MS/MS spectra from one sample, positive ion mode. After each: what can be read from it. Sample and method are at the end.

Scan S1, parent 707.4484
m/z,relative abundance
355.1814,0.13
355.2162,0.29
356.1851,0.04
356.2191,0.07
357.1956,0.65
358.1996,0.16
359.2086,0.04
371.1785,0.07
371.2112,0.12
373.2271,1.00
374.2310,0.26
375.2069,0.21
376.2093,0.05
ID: Candidate ion formulas, none certain: C38H63N2O10+ (93% of fragment height). RT 279 s.

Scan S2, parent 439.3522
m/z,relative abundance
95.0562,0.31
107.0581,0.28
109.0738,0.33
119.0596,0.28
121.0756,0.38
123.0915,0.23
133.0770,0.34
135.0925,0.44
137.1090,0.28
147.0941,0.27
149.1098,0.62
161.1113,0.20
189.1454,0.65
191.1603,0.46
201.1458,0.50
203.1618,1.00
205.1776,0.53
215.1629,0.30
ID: Fragments with one fitting formula: 123.0915 C7H11N2+, 121.0756 C7H9N2+. RT 284 s.

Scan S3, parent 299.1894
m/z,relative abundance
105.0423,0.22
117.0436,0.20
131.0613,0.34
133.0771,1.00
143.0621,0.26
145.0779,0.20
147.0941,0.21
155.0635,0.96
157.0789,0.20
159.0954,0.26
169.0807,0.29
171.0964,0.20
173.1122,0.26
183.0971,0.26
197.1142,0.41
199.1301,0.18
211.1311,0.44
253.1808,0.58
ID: Unassigned. RT 286 s.

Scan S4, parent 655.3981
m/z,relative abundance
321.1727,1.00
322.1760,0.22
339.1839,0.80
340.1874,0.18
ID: Best ion formula, uncertain: C40H56NaO6+. RT 290 s.

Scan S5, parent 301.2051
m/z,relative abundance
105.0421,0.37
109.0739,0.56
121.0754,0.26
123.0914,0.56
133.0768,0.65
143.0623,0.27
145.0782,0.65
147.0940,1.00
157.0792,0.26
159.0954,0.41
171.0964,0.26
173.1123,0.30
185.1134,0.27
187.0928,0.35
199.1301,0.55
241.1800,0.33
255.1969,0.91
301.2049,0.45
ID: Fragments with one fitting formula: 123.0914 C7H11N2+. RT 301 s.

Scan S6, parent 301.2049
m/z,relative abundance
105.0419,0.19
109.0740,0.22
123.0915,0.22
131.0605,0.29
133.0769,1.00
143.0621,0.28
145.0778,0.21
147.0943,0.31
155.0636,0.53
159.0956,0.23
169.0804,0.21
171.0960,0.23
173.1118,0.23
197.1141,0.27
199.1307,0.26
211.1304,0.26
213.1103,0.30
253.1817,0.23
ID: Fragments with one fitting formula: 123.0915 C7H11N2+. RT 284 s.

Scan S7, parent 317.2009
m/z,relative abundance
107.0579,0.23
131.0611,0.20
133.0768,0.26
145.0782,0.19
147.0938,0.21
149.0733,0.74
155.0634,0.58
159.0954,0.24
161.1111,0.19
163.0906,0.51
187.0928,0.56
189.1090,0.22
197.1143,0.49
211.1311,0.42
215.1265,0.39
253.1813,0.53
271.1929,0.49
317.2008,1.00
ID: Unassigned. RT 287 s.

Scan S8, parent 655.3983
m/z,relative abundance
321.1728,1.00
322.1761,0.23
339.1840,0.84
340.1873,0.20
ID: Best ion formula, uncertain: C40H56NaO6+. RT 288 s.

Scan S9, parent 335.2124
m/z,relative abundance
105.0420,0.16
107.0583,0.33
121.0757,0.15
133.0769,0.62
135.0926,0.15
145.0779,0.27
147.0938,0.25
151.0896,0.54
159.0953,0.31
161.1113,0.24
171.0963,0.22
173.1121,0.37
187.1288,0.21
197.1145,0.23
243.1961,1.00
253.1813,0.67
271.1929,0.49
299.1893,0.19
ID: Fragments with one fitting formula: 121.0757 C7H9N2+. RT 308 s.

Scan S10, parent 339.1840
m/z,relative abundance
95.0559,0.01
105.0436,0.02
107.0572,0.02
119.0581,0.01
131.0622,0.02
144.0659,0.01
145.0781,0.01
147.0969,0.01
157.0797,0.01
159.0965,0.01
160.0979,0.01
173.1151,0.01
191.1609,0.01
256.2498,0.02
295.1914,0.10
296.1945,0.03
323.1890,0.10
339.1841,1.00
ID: Not annotated. RT 298 s.

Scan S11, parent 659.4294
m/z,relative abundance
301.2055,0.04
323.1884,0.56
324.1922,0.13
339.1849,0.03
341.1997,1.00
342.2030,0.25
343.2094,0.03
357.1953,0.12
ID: Best ion formula, uncertain: C40H60NaO6+. Much of the strong signal is not assigned to this ion. RT 305 s.

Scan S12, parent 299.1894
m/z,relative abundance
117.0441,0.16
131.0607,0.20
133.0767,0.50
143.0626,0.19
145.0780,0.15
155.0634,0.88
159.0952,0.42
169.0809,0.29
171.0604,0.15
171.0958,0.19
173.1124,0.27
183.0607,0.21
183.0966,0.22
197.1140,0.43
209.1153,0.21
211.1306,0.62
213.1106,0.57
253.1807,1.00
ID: Not annotated. RT 291 s.

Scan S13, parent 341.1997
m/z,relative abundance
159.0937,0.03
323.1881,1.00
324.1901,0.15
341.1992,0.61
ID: Mass differences fit H2O to 323.1881. Candidate ion formulas, none certain: C17H30N2O3P+ (56% of fragment height); C15H33O6S+ (34% of fragment height). RT 303 s.

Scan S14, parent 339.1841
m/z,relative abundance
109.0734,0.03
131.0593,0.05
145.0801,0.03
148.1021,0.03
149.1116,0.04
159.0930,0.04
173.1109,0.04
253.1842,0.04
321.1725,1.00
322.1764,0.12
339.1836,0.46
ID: Mass differences fit H2O to 321.1725. Candidate ion formulas, none certain: C18H28ClN2O2+ (41% of fragment height); C15H31O6S+ (22% of fragment height). Top candidate: [M+H]+ of C18H27ClN2O2. RT 290 s.

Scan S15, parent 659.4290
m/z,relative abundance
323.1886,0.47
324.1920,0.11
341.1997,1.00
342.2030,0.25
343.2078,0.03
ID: Best ion formula, uncertain: C40H60NaO6+. Much of the strong signal is not assigned to this ion. RT 302 s.

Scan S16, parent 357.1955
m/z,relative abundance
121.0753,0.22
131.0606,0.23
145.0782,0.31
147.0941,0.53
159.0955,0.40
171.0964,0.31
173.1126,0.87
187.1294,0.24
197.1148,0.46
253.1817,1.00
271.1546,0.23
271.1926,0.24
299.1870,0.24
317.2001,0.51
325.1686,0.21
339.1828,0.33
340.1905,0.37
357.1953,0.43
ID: Mass differences fit CH4O to 325.1686. Fragments with one fitting formula: 131.0606 C8H7N2+. RT 308 s.

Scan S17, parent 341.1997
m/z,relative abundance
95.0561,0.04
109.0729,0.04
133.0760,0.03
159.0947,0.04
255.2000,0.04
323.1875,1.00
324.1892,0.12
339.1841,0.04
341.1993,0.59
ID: Mass differences fit H2O to 323.1875. Candidate ion formulas, none certain: C17H30N2O3P+ (49% of fragment height). RT 302 s.

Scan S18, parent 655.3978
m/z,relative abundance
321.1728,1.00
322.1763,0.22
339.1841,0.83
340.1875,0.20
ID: Best ion formula, uncertain: C40H56NaO6+. RT 287 s.

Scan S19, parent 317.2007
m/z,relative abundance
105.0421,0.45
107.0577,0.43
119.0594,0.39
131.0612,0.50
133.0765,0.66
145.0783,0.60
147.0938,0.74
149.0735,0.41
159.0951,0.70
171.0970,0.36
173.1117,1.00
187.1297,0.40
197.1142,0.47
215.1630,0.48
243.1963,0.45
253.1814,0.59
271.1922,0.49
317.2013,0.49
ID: Unknown. RT 306 s.

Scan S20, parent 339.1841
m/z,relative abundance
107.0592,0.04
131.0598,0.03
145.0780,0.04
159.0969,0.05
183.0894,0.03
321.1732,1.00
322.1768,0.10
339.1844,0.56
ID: Mass differences fit H2O to 321.1732. Candidate ion formulas, none certain: C18H28ClN2O2+ (40% of fragment height). Top candidate: [M+H]+ of C18H27ClN2O2. RT 289 s.

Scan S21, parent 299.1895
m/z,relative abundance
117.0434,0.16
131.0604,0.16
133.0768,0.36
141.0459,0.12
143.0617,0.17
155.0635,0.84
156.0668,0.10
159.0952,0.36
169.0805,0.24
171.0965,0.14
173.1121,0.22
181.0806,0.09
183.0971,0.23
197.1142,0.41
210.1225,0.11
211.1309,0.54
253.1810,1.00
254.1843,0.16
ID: Unassigned. RT 289 s.

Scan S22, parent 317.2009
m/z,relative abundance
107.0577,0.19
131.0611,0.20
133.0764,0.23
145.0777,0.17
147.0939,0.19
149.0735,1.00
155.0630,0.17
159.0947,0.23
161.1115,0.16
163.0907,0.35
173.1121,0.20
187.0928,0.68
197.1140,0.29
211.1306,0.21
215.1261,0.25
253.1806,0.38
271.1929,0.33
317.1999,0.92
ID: No confident match or formula. RT 290 s.

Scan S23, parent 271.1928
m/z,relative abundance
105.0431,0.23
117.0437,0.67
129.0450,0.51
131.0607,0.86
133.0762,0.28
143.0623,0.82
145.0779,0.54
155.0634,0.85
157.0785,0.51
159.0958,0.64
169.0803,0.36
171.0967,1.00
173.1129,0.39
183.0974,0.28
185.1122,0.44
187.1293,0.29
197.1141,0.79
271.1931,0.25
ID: Fragments with one fitting formula: 131.0607 C8H7N2+, 129.0450 C8H5N2+. RT 278 s.

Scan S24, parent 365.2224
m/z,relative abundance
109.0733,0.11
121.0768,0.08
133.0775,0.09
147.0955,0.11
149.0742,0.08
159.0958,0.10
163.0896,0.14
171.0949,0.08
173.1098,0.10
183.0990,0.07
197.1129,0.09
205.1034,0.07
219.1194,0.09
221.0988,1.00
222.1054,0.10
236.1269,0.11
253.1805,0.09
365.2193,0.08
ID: Candidate ion formulas, none certain: C15H33N4O4S+ (42% of fragment height). RT 297 s.

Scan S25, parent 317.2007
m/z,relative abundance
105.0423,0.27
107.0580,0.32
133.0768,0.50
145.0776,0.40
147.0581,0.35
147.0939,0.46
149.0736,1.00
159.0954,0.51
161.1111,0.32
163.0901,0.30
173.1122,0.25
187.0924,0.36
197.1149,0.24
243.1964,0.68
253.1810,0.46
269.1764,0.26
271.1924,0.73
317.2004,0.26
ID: No annotation. RT 302 s.

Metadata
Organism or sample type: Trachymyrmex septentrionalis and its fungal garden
Acquired on: impact HD
Material: fungus garden
Latitude and longitude as deposited: 34.61 N, 78.62 W
Extract: dichloromethane:methanol 2:1
Dataset: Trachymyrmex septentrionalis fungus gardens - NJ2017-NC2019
